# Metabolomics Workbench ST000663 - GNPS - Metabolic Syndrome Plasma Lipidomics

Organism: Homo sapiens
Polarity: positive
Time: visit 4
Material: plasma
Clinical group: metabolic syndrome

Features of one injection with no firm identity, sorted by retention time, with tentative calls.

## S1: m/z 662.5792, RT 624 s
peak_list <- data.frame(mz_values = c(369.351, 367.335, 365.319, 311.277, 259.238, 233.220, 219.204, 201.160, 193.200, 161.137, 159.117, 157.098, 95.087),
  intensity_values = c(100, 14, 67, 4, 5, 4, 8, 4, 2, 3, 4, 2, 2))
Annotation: A weak lead: CE 18:4, C45H72O2, [M+NH4]+. Confidence 0.66.
Assigned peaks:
- 369.351 C27H45+
- 367.335 C27H43+
- 365.319 C27H41+

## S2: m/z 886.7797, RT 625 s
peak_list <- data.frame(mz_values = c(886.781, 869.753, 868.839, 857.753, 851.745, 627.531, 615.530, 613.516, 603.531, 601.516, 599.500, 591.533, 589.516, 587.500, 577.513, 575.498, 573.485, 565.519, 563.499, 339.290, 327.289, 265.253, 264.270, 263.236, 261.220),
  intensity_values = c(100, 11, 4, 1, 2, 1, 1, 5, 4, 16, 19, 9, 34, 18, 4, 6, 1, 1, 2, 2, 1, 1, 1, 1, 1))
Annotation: Composition C56H104NO6+; not identified further. This scan alone may not settle the call.

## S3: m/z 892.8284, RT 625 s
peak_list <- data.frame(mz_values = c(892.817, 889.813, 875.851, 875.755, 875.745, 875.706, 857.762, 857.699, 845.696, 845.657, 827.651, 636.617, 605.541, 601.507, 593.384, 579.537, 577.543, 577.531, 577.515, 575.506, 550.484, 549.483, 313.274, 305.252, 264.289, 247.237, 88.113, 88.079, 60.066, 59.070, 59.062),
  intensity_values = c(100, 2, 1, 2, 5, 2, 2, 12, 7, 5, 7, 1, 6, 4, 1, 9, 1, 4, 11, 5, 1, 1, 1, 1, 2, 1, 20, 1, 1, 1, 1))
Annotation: Tentative composition C56H110NO6+. This scan alone may not settle the call.
